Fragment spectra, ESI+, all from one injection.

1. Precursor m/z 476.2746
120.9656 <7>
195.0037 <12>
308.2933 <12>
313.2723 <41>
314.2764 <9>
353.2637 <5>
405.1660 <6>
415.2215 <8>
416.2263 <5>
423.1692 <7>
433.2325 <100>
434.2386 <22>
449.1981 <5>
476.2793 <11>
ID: Probably LPE 16:0, C21H44NO7P, as [M+Na]+. A better scan would help confirm this. tR 386 s.
Peak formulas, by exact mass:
476.2793 = precursor
433.2325 = C19H39NaO7P+
415.2215 = C19H37NaO6P+
308.2933 = C18H39NNaO+
195.0037 = C3H9NaO6P+

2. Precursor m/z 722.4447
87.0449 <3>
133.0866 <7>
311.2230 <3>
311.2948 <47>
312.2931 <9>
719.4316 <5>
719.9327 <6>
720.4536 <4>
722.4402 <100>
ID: Fragments with one fitting formula: 133.0866 C6H13O3+, 87.0449 C4H7O2+. Possible markers: 133.0866 (polyethylene glycol unit). No formula scored well. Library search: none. tR 481 s.

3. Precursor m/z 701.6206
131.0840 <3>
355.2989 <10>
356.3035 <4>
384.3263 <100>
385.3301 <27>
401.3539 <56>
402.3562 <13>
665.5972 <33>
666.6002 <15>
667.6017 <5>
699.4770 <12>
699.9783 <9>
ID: Best ion formula, uncertain: C44H81N2O4+. Likely class: Fatty Acyls. tR 543 s.
Candidates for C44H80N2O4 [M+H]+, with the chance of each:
0.28 CCCCCCC(O)CCCCCCCCCCC(=O)NCc1cccc(CNC(=O)CCCCCCCCCCC(O)CCCCCC)c1
0.17 CCCCCCC(O)CCCCCCCCCCC(=O)NCc1ccc(CNC(=O)CCCCCCCCCCC(O)CCCCCC)cc1
0.03 CCCCCCCC(O)CCCCCCCCCC(=O)NCc1cccc(CNC(=O)CCCCCCCCCC(O)CCCCCCC)c1
0.52 something else
Peak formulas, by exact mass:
665.5972 = C44H77N2O2+
401.3539 = C26H45N2O+
384.3263 = C26H42NO+
355.2989 = C25H39O+

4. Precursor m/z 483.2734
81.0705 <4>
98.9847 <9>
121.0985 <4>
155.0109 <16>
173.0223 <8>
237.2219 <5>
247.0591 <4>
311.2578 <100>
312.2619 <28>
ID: A weak lead: LPG 16:1, C22H43O9P, [M+H]+. tR 373 s.
Peak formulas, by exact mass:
311.2578 = C19H35O3+
237.2219 = C16H29O+
173.0223 = C3H10O6P+
155.0109 = C3H8O5P+
98.9847 = H4O4P+

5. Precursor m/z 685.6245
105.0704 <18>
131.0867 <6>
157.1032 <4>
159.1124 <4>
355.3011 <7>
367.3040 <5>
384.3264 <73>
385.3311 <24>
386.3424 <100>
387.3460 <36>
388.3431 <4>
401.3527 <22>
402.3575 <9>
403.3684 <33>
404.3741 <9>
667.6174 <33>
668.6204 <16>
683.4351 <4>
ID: Best ion formula, uncertain: C44H81N2O3+. tR 631 s.
Candidates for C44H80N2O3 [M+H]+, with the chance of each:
0.26 CCCCCCCCCCCCCCCCCC(=O)NCc1cccc(CNC(=O)CCCCCCCCCCC(O)CCCCCC)c1
0.74 something else
Peak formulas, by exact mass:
667.6174 = C44H79N2O2+
403.3684 = C26H47N2O+
401.3527 = C26H45N2O+
386.3424 = C26H44NO+
384.3264 = C26H42NO+
355.3011 = C25H39O+
159.1124 = C7H15N2O2+
131.0867 = C10H11+
105.0704 = C8H9+

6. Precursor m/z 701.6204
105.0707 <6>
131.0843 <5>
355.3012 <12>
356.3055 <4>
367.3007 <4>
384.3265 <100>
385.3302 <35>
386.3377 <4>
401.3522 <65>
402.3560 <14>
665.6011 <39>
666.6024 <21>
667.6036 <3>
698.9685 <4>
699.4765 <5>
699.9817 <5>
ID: Best ion formula, uncertain: C44H81N2O4+. Likely class: Fatty Acyls. tR 545 s.
Candidates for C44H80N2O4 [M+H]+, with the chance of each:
0.28 CCCCCCC(O)CCCCCCCCCCC(=O)NCc1cccc(CNC(=O)CCCCCCCCCCC(O)CCCCCC)c1
0.17 CCCCCCC(O)CCCCCCCCCCC(=O)NCc1ccc(CNC(=O)CCCCCCCCCCC(O)CCCCCC)cc1
0.03 CCCCCCCC(O)CCCCCCCCCC(=O)NCc1cccc(CNC(=O)CCCCCCCCCC(O)CCCCCCC)c1
0.52 something else
Peak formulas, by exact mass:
665.6011 = C44H77N2O2+
401.3522 = C26H45N2O+
384.3265 = C26H42NO+
355.3012 = C25H39O+
105.0707 = C8H9+

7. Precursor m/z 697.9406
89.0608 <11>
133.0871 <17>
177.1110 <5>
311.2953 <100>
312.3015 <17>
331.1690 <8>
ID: Fragments with one fitting formula: 133.0871 C6H13O3+, 89.0608 C4H9O2+. Possible markers: 133.0871 (polyethylene glycol unit). No formula scored well. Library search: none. tR 492 s.

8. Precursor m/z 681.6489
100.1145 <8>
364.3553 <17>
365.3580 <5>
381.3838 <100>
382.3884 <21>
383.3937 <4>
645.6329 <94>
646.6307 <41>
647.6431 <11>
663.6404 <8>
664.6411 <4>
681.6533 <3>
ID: Tentatively CCCCCCC(O)CCCCCCCCCCC(=O)NCCCCCCNC(=O)CCCCCCCCCCC(O)CCCCCC or a related isomer (C42H84N2O4, [M+H]+). Likely class: Fatty Acyls. tR 546 s.
Candidates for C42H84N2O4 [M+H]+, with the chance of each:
0.51 CCCCCCC(O)CCCCCCCCCCC(=O)NCCCCCCNC(=O)CCCCCCCCCCC(O)CCCCCC
0.04 CCCCCCCCC(O)CCCCCCCCC(=O)NCCCCCCNC(=O)CCCCCCCCC(O)CCCCCCCC
0.45 something else
Peak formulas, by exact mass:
681.6533 = precursor
663.6404 = C42H83N2O3+
645.6329 = C42H81N2O2+
381.3838 = C24H49N2O+

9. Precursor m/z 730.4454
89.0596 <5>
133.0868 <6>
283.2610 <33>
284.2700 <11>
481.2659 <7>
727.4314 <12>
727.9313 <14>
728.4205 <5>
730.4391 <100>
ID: Fragments with one fitting formula: 133.0868 C6H13O3+, 89.0596 C4H9O2+. Possible markers: 133.0868 (polyethylene glycol unit), 89.0596 (polyethylene glycol unit). No formula scored well. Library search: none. tR 443 s.

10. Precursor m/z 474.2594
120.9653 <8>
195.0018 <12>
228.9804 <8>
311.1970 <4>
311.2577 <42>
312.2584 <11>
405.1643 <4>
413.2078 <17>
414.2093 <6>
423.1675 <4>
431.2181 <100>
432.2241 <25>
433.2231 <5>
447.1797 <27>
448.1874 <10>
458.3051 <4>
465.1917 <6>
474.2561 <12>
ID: A weak lead: LPE 16:1, C21H42NO7P, [M+Na]+. tR 365 s.
Peak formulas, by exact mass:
474.2561 = precursor
431.2181 = C19H37NaO7P+
413.2078 = C19H35NaO6P+

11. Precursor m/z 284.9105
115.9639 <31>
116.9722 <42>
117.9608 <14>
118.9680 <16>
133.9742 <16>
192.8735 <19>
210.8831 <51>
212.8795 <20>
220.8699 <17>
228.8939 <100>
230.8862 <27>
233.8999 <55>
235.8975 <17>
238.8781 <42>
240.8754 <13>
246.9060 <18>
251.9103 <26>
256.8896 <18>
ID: Reads as inorganic or metal-containing ion. tR 666 s.

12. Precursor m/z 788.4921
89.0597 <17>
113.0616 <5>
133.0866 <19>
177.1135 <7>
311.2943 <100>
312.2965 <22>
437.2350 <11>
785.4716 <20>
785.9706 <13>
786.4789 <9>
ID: Fragments with one fitting formula: 133.0866 C6H13O3+, 89.0597 C4H9O2+. Possible markers: 133.0866 (polyethylene glycol unit), 89.0597 (polyethylene glycol unit). No formula scored well. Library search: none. tR 481 s.

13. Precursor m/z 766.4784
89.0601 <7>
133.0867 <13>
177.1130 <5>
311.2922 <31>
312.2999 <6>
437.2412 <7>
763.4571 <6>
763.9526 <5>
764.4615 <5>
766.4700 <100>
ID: Fragments with one fitting formula: 133.0867 C6H13O3+, 89.0601 C4H9O2+. Possible markers: 133.0867 (polyethylene glycol unit), 89.0601 (polyethylene glycol unit). No formula scored well. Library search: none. tR 476 s.

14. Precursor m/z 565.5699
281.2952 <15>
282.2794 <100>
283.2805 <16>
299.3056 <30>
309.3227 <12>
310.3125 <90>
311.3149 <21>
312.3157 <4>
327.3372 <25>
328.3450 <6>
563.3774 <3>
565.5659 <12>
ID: Likely N-[2-(hexadecanoylamino)ethyl]octadecanamide, CCCCCCCCCCCCCCCCCC(=O)NCCNC(=O)CCCCCCCCCCCCCCC or a close isomer (C36H72N2O2, [M+H]+). tR 556 s.
Candidates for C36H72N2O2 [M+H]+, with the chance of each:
0.73 N-[2-(hexadecanoylamino)ethyl]octadecanamide, CCCCCCCCCCCCCCCCCC(=O)NCCNC(=O)CCCCCCCCCCCCCCC
0.27 something else
Peak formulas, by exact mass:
565.5659 = precursor
327.3372 = C20H43N2O+
310.3125 = C20H40NO+
299.3056 = C18H39N2O+
282.2794 = C18H36NO+
281.2952 = C18H37N2+

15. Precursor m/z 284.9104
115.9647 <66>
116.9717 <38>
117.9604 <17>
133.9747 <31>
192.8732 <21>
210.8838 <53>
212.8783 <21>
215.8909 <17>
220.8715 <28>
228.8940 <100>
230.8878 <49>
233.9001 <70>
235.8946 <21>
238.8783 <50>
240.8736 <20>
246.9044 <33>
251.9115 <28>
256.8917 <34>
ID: Reads as inorganic or metal-containing ion. tR 633 s.

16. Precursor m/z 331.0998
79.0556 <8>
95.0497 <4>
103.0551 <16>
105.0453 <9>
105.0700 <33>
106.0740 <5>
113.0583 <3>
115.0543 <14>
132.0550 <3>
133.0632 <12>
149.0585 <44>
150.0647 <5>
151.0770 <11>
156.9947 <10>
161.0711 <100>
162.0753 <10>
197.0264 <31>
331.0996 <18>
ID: Fragments with one fitting formula: 115.0543 C9H7+, 105.0700 C8H9+, 103.0551 C8H7+. No formula scored well. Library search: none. tR 315 s.

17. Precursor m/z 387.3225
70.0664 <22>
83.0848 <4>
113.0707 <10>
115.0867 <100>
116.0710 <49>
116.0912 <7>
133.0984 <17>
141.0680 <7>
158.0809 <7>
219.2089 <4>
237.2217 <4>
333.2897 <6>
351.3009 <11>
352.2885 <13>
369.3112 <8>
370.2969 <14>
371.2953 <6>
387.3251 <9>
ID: Tentatively 3-hydroxyhexadecanoyl ornithine, CCCCCCCCCCCCCC(O)CC(=O)NC(CCCN)C(=O)O or a related isomer (C21H42N2O4, [M+H]+). tR 348 s.
Candidates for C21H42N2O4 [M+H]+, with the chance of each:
0.53 3-hydroxyhexadecanoyl ornithine, CCCCCCCCCCCCCC(O)CC(=O)NC(CCCN)C(=O)O
0.47 something else
Peak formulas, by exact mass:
387.3251 = precursor
370.2969 = C21H40NO4+
369.3112 = C21H41N2O3+
351.3009 = C21H39N2O2+
333.2897 = C21H37N2O+
158.0809 = C7H12NO3+
133.0984 = C5H13N2O2+
116.0710 = C5H10NO2+
115.0867 = C5H11N2O+
113.0707 = C5H9N2O+
83.0848 = C6H11+

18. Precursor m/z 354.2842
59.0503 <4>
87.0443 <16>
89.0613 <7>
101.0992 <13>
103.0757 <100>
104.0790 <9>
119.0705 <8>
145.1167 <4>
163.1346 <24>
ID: Best ion formula, uncertain: C17H40NO6+. A better scan would help confirm this. tR 358 s.
Candidates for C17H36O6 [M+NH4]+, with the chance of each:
0.28 CCCCOCCOCCOCOCCOCCOCCCC
0.72 something else
Peak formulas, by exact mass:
119.0705 = C5H11O3+
103.0757 = C5H11O2+
87.0443 = C4H7O2+

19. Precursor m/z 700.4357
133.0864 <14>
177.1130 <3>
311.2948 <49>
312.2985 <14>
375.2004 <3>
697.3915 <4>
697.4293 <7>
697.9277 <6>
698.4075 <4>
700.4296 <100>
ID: No formula scored well. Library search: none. tR 483 s.

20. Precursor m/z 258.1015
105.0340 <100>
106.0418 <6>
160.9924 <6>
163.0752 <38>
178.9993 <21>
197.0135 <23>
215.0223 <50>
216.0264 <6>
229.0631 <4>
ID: Reads as calcium adduct ion (CaC10H20NO4+). tR 278 s.

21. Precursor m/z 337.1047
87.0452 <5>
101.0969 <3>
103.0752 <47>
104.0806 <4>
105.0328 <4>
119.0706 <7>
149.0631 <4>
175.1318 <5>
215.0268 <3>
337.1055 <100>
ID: [M+Na]+ of C18H18O5; best candidate, uncertain: Diethylene glycol dibenzoate, O=C(OCCOCCOC(=O)c1ccccc1)c1ccccc1. tR 361 s.
Candidates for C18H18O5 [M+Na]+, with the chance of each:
0.64 Diethylene glycol dibenzoate, O=C(OCCOCCOC(=O)c1ccccc1)c1ccccc1
0.36 something else
Peak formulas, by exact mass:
337.1055 = precursor
119.0706 = C5H11O3+
105.0328 = C7H5O+
103.0752 = C5H11O2+
101.0969 = C6H13O+
87.0452 = C4H7O2+

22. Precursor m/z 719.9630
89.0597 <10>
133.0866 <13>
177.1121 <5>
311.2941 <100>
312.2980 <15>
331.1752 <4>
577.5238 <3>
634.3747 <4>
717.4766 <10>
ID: Fragments with one fitting formula: 133.0866 C6H13O3+, 89.0597 C4H9O2+. No formula scored well. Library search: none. tR 489 s.

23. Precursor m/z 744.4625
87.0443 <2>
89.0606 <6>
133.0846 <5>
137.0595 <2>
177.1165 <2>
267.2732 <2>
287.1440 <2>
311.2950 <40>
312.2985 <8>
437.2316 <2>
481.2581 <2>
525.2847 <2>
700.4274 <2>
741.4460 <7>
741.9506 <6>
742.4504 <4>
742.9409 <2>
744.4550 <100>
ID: Fragments with one fitting formula: 89.0606 C4H9O2+, 87.0443 C4H7O2+. No formula scored well. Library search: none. tR 484 s.

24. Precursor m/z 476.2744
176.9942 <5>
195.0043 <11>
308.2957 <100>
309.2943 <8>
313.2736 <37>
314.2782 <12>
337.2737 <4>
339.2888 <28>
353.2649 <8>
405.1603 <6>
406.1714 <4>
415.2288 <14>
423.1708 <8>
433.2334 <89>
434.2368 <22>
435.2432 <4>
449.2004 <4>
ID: Probably LPE 16:0, C21H44NO7P, as [M+Na]+. A better scan would help confirm this. tR 390 s.
Peak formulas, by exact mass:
433.2334 = C19H39NaO7P+
339.2888 = C19H40NaO3+
337.2737 = C19H38NaO3+
313.2736 = C19H37O3+
308.2957 = C20H38NO+
195.0043 = C3H9NaO6P+

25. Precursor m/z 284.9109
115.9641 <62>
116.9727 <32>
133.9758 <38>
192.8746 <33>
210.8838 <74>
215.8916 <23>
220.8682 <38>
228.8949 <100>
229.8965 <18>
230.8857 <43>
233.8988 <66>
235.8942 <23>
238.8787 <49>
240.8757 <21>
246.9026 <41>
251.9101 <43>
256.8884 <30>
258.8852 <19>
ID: Reads as inorganic or metal-containing ion. tR 628 s.

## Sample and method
Source: Leptospira
Acquired on: maXis
Method: C18 LC-MS/MS positive mode, maXis
Medium: medium with vitamin B12
Strain: Manilae
Data set: Leptospira-media-test
